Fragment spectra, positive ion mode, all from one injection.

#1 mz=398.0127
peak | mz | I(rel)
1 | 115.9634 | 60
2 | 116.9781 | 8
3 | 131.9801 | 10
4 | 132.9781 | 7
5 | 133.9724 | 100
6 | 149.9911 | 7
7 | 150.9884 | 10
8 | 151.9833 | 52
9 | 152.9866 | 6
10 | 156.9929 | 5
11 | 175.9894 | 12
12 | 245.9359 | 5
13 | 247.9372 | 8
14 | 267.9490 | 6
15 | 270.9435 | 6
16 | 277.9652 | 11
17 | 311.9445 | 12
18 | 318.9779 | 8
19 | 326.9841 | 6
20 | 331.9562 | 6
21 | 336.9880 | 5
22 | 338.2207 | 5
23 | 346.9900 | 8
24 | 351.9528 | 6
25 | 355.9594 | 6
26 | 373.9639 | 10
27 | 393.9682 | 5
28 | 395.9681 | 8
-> Reads as inorganic or metal-containing ion. Estimated probability 0.80. It comes off at 12.8 min.

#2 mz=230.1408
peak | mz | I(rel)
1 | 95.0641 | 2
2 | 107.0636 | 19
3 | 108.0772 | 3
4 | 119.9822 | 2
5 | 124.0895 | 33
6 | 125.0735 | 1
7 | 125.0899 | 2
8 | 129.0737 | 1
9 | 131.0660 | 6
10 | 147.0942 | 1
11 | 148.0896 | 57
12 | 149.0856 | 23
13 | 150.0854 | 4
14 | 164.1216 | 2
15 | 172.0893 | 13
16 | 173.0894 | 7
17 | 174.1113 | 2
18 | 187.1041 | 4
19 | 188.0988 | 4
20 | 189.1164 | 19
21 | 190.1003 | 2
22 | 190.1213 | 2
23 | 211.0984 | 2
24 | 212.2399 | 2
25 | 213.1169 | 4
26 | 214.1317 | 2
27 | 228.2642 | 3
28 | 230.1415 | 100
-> Ion formula C12H16N5+; adduct and structure open. This scan alone may not settle the call. Some main peaks are unassigned, so the spectrum may be mixed. It comes off at 12.3 min.

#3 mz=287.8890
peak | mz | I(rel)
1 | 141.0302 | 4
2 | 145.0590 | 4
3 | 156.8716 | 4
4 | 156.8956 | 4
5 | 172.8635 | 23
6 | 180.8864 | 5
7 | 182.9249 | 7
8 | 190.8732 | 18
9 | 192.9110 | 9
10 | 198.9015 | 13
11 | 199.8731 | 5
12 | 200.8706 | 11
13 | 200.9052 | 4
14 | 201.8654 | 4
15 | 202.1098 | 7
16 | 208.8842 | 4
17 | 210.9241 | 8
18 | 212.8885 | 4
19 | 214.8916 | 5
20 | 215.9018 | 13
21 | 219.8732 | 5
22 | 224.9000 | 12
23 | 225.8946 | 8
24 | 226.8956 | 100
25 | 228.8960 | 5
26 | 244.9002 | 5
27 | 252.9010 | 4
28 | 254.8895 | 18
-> Reads as inorganic or metal-containing ion. Estimated probability 0.80. It comes off at 12.6 min.

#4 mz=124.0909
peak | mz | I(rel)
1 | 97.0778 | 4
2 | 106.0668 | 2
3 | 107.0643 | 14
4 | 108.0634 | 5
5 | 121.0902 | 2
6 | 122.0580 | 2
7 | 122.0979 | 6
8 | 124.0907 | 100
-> Precursor loses NH3 to 107.0643. Formula: undetermined. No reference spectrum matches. It comes off at 12.2 min.

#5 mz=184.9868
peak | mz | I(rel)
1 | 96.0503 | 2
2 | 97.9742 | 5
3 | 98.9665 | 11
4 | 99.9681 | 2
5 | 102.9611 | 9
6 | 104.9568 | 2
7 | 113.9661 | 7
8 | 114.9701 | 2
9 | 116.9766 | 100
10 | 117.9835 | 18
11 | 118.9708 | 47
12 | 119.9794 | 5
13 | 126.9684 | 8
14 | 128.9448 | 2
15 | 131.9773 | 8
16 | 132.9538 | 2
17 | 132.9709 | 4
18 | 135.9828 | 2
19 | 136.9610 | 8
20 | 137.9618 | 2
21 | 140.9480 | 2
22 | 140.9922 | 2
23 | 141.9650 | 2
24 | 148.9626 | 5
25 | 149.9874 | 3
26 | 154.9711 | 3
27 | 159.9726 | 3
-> Reads as inorganic or metal-containing ion. Estimated probability 0.80. It comes off at 12.4 min.

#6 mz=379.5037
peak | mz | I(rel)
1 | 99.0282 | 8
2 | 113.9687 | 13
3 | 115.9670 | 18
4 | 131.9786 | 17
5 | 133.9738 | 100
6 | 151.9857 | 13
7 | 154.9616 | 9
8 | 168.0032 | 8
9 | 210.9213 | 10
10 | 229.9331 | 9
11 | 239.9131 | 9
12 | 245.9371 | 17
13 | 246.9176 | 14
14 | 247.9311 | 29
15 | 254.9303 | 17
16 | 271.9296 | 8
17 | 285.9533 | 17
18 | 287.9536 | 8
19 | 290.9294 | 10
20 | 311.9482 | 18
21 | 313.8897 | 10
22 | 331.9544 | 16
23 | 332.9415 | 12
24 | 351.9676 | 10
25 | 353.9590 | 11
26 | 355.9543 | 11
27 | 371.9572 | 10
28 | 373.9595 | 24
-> Reads as inorganic or metal-containing ion. This scan alone may not settle the call. Estimated probability 0.78. It comes off at 12.6 min.

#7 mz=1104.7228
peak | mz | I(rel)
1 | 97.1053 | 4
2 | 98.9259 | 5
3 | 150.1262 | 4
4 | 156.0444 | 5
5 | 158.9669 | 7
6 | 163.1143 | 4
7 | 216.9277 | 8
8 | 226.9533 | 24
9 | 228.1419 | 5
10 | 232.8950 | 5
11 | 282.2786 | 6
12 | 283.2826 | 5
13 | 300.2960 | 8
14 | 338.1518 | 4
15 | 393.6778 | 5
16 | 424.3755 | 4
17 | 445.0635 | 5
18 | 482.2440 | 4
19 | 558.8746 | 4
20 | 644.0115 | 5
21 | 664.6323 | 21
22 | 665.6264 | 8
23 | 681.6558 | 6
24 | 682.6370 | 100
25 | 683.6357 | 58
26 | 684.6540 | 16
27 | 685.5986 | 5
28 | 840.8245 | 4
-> [M+H]+ of C54H106NO19P; a weak lead is MIPC-D (C24), CCCCCCCCCCCCCCCCCCCCCC(O)C(O)C(=O)NC(COP(=O)(O)OC1C(O)C(O)C(O)C(O)C1OC1OC(CO)C(O)C(O)C1O)C(O)C(O)CCCCCCCCCCCCCC or something close to it. Estimated probability 0.51. It comes off at 12.3 min.
Peaks: 685.5986: C41H81O7+; 684.6540: C42H86NO5+; 682.6370: C42H84NO5+; 482.2440: C24H36NO9+; 338.1518: C17H25NO4P+; 156.0444: C10H6NO+
Ranked candidates for C54H106NO19P [M+H]+: 0.10 MIPC-D (C24), CCCCCCCCCCCCCCCCCCCCCC(O)C(O)C(=O)NC(COP(=O)(O)OC1C(O)C(O)C(O)C(O)C1OC1OC(CO)C(O)C(O)C1O)C(O)C(O)CCCCCCCCCCCCCC; 0.90 something else

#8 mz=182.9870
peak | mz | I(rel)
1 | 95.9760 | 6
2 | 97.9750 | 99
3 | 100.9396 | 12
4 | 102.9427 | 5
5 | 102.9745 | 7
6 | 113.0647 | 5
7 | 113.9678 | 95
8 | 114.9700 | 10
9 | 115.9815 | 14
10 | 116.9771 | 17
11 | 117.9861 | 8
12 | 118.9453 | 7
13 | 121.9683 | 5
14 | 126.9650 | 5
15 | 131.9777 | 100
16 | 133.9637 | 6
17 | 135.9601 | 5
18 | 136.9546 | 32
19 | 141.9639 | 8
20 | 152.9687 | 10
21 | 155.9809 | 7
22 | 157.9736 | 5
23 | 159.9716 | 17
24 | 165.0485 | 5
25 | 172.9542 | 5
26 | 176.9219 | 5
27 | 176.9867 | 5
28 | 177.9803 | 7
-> Reads as inorganic or metal-containing ion. Estimated probability 0.80. It comes off at 12.7 min.

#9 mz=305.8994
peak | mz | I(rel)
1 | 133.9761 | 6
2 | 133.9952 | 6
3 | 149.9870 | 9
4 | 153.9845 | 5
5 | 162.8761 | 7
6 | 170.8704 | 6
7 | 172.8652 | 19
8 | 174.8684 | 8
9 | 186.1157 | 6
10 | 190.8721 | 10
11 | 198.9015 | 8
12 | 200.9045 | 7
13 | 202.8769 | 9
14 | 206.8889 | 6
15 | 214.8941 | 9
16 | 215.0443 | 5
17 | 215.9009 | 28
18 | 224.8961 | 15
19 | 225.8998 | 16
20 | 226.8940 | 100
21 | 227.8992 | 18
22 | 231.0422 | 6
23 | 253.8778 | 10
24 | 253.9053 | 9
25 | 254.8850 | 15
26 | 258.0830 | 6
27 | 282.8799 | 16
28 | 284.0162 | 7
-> Reads as inorganic or metal-containing ion. This scan alone may not settle the call. Estimated probability 0.78. It comes off at 12.5 min.

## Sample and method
Instrument: maXis
This injection: run type: blank
Dataset: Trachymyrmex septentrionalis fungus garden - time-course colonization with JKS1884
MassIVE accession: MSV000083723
